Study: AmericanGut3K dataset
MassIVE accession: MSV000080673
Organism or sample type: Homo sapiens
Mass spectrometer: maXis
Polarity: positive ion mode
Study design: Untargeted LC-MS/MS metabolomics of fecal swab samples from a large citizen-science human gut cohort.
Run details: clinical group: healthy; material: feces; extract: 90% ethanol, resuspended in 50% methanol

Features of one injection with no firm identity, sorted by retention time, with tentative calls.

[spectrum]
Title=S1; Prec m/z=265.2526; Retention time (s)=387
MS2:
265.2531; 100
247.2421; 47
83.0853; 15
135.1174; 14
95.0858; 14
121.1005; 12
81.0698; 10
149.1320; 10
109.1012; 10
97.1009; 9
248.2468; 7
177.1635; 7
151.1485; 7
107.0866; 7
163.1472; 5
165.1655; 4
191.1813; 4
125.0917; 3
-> The ion is C18H33O+. Class: Fatty Acyls.
Assigned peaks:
  265.2531 C18H33O+ (precursor)
  247.2421 C18H31+ (H2O lost)
  177.1635 C13H21+ (C5H12O lost)
  163.1472 C12H19+
  151.1485 C11H19+
  149.1320 C11H17+
  135.1174 C10H15+
  121.1005 C9H13+
  109.1012 C8H13+
  97.1009 C7H13+
  95.0858 C7H11+
  83.0853 C6H11+
  81.0698 C6H9+

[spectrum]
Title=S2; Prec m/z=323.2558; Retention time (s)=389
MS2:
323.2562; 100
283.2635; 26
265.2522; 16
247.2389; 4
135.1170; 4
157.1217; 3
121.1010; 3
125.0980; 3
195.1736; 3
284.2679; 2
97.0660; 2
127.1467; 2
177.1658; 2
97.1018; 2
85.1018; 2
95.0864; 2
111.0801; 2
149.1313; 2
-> Best ion formula, uncertain: C18H36NaO3+.
Assigned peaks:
  323.2562 C18H36NaO3+ (precursor)
  283.2635 C18H35O2+ (HNaO lost)
  265.2522 C18H33O+ (H3NaO2 lost)
  195.1736 C13H23O+
  157.1217 C9H17O2+
  135.1170 C10H15+
  121.1010 C9H13+
  111.0801 C7H11O+
  97.1018 C7H13+
  95.0864 C7H11+
  85.1018 C6H13+

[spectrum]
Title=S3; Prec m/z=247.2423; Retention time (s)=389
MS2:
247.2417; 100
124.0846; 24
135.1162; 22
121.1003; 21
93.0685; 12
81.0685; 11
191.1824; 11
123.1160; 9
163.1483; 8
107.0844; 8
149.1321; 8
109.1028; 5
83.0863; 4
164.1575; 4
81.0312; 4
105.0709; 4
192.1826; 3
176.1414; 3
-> Best ion formula, uncertain: C18H31+. This scan alone may not settle the call.

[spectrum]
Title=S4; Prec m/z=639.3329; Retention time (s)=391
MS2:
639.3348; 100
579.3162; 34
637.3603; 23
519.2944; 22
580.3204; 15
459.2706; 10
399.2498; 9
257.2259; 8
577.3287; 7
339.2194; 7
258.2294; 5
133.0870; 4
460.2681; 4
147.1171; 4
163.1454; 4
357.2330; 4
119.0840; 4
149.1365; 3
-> Best ion formula, uncertain: C31H52NaO12+. This scan alone may not settle the call.
Assigned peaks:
  639.3348 C31H52NaO12+ (precursor)
  579.3162 C31H47O10+ (H5NaO2 lost)
  459.2706 C25H40NaO6+
  399.2498 C23H36NaO4+
  257.2259 C19H29+
  147.1171 C11H15+

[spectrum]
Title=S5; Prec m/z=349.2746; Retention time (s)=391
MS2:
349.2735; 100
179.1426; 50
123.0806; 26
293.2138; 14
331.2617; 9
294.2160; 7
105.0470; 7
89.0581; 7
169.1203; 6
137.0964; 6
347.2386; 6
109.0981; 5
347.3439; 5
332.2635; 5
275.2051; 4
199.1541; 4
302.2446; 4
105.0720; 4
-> Ion C22H37O3+, likely [M+H]+ of C22H36O3; structure open. This scan alone may not settle the call.
Assigned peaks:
  349.2735 C22H37O3+ (precursor)
  179.1426 C12H19O+
  137.0964 C9H13O+
  123.0806 C8H11O+
Possible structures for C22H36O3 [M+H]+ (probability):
  12,15-Epoxy-13,14-dimethyleicosa-10,12,14-trienoic acid, CCCCCc1oc(C=CCCCCCCCCC(=O)O)c(C)c1C: 41%
  10-(4-octylfuran-3-yl)dec-8-enoic acid, CCCCCCCCc1cocc1CC=CCCCCCCC(=O)O: 3%
  something else: 56%

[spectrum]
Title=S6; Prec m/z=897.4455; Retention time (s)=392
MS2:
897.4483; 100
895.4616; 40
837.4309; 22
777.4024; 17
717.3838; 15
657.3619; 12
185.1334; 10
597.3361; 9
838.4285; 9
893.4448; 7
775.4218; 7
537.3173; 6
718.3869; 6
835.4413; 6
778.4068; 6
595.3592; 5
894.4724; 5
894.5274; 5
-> Best ion formula, uncertain: C43H70NaO18+. This scan alone may not settle the call.

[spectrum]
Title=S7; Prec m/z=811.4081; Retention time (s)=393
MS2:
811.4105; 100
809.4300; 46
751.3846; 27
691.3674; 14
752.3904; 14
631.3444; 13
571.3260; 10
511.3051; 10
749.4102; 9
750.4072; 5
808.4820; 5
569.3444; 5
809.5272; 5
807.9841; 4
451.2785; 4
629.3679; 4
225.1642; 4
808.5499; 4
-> Best ion formula, uncertain: C39H64NaO16+. This scan alone may not settle the call.

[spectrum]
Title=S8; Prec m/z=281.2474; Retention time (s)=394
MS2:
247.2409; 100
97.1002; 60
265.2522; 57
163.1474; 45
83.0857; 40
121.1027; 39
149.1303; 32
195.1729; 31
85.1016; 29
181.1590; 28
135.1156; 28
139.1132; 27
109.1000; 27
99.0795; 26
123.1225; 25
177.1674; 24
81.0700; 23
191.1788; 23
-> The ion is C18H33O2+. This scan alone may not settle the call.

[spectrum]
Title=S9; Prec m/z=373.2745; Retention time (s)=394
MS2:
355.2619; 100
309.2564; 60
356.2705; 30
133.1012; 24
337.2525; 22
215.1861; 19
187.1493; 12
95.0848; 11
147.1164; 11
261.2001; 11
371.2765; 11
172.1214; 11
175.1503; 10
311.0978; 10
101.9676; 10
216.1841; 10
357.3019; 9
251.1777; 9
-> Best ion formula, uncertain: C24H37O3+.

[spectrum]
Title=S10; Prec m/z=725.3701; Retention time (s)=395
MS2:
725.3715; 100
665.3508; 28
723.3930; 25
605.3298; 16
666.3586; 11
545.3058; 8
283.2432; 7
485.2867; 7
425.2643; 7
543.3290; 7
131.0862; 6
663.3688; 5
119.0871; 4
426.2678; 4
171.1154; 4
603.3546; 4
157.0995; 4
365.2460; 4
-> Best ion formula, uncertain: C35H58NaO14+. This scan alone may not settle the call.
Assigned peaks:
  725.3715 C35H58NaO14+ (precursor)
  666.3586 C33H55NaO12+•
  665.3508 C33H54NaO12+ (C2H4O2 lost)
  605.3298 C31H50NaO10+
  603.3546 C34H51O9+
  543.3290 C30H48NaO7+
  485.2867 C27H42NaO6+
  365.2460 C23H34NaO2+
  131.0862 C10H11+

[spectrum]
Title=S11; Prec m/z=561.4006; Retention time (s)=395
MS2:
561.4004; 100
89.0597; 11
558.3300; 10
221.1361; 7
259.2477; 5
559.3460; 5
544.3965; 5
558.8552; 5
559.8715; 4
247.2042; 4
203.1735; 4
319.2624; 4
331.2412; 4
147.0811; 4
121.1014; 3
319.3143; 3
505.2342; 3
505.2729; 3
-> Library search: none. Formula: undetermined. Small ions: 121.1014 C9H13+, 89.0597 C4H9O2+. Commonly read as 89.0597 (polyethylene glycol unit), though other structures fit.

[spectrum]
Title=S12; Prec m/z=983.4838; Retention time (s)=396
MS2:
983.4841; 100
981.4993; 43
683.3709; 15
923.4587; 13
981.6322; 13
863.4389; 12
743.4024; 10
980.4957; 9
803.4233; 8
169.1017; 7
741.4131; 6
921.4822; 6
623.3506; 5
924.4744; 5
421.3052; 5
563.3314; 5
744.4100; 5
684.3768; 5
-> Best ion formula, uncertain: C47H76NaO20+. This scan alone may not settle the call.

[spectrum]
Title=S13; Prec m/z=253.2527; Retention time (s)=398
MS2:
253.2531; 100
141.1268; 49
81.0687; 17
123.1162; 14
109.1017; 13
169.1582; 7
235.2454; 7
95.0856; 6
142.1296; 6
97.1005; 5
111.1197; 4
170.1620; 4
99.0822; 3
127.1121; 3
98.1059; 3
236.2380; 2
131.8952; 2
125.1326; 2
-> Ion C17H33O+, likely [M+H]+ of C17H32O; structure open.
Assigned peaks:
  253.2531 C17H33O+ (precursor)
  169.1582 C11H21O+ (C6H12 lost)
  141.1268 C9H17O+
  127.1121 C8H15O+
  125.1326 C9H17+
  123.1162 C9H15+
  109.1017 C8H13+
  97.1005 C7H13+
  95.0856 C7H11+

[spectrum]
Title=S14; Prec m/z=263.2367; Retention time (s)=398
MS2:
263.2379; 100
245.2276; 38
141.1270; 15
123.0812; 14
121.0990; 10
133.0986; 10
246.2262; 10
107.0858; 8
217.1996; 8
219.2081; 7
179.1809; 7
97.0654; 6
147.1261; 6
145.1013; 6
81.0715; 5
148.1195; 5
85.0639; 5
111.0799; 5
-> The ion is C18H31O+.

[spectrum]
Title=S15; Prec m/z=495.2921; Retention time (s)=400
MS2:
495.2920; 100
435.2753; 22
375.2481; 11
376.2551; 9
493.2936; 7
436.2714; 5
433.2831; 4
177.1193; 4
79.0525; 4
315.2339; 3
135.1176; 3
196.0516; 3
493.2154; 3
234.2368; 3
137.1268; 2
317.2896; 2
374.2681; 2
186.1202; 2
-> Best ion formula, uncertain: C25H44NaO8+. This scan alone may not settle the call.

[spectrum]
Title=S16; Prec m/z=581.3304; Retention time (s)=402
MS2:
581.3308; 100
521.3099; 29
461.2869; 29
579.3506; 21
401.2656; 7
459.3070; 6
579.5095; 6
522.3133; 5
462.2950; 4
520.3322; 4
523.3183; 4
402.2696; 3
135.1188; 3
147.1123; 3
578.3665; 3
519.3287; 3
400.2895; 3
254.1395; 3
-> Best ion formula, uncertain: C31H49O10+. This scan alone may not settle the call.

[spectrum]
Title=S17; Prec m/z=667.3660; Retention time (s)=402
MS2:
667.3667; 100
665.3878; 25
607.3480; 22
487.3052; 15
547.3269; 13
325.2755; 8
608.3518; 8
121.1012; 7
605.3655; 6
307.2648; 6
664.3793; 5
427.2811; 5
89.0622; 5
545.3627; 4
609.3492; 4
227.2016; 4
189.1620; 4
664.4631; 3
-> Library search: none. Formula: undetermined. Small ions: 121.1012 C9H13+.

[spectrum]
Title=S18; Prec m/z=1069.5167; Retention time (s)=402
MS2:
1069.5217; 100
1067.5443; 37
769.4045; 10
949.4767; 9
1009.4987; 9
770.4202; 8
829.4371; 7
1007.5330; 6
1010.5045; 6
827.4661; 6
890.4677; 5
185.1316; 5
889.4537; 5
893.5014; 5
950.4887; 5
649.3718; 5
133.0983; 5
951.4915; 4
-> Best ion formula, uncertain: C51H82NaO22+. This scan alone may not settle the call.
Assigned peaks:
  1069.5217 C51H82NaO22+ (precursor)
  1010.5045 C49H79NaO20+•
  1009.4987 C49H78NaO20+ (C2H4O2 lost)
  951.4915 C47H76NaO18+
  950.4887 C49H74O18+•
  889.4537 C45H70NaO16+
  770.4202 C41H63NaO12+•
  769.4045 C32H65O20+
  649.3718 C37H54NaO8+
  185.1316 C14H17+

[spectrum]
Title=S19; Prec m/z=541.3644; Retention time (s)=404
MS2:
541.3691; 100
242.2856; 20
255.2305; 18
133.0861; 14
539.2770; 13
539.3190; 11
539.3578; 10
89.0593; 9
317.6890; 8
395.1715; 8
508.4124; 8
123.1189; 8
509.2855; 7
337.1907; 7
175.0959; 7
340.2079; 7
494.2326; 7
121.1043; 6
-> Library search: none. Formula: undetermined. Small ions: 133.0861 C6H13O3+, 89.0593 C4H9O2+. Commonly read as 133.0861 (polyethylene glycol unit), 89.0593 (polyethylene glycol unit), though other structures fit.

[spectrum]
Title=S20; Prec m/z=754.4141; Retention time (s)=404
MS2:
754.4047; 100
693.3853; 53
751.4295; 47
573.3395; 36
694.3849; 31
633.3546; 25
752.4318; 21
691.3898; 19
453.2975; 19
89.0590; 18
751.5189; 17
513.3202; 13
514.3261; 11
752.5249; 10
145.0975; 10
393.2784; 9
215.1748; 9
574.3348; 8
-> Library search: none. Formula: undetermined. Small ions: 145.0975 C6H13N2O2+.

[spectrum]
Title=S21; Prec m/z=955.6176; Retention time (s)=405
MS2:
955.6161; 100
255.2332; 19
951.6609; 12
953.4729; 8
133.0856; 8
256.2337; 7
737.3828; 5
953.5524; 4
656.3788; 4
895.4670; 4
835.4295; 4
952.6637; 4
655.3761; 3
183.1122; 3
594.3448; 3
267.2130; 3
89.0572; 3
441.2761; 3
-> The ion is C46H92NaO18+. Another ion of the same compound would help confirm this.

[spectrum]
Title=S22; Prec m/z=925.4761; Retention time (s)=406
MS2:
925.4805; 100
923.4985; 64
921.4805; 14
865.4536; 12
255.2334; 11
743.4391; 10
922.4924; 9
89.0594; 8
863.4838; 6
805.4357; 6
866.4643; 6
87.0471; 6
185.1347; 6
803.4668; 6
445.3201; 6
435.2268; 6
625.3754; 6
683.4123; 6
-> Best ion formula, uncertain: C45H74NaO18+.

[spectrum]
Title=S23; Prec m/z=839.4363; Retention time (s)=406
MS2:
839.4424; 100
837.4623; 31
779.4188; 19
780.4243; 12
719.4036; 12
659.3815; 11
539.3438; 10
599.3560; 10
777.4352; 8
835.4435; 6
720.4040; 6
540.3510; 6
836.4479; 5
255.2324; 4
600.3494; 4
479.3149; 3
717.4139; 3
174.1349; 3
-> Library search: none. Formula: undetermined. Small ions: 174.1349 C6H16N5O+.

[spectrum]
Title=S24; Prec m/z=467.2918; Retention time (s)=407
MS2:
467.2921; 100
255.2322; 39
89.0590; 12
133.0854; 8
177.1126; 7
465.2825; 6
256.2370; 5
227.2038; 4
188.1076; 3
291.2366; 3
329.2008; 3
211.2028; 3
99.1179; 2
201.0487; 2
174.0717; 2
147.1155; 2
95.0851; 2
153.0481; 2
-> Tentatively Menaquinone-4, CC(C)=CCCC(C)=CCCC(C)=CCCC(C)=CCC1=C(C)C(=O)c2ccccc2C1=O (C31H40O2, [M+Na]+). This scan alone may not settle the call.
Assigned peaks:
  467.2921 C31H40NaO2+ (precursor)
  255.2322 C16H31O2+
  95.0851 C7H11+
Possible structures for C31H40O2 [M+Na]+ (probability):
  Menaquinone-4, CC(C)=CCCC(C)=CCCC(C)=CCCC(C)=CCC1=C(C)C(=O)c2ccccc2C1=O: 53%
  something else: 47%

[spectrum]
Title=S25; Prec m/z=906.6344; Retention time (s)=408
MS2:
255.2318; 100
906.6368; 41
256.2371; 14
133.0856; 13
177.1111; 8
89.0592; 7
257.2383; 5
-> Likely CCCCCCCCCCCCCC(=O)OCCOCCOCCOCCOCCOCCOCCOCCOCCOCCOCCOCCOCCOCCOCCO or a close isomer (C44H88O17, [M+NH4]+). Class: Fatty Acyls.
Assigned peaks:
  906.6368 C44H92NO17+ (precursor)
  255.2318 C16H31O2+
  133.0856 C6H13O3+
  89.0592 C4H9O2+
Possible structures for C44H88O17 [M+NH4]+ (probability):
  CCCCCCCCCCCCCC(=O)OCCOCCOCCOCCOCCOCCOCCOCCOCCOCCOCCOCCOCCOCCOCCO: 75%
  something else: 25%
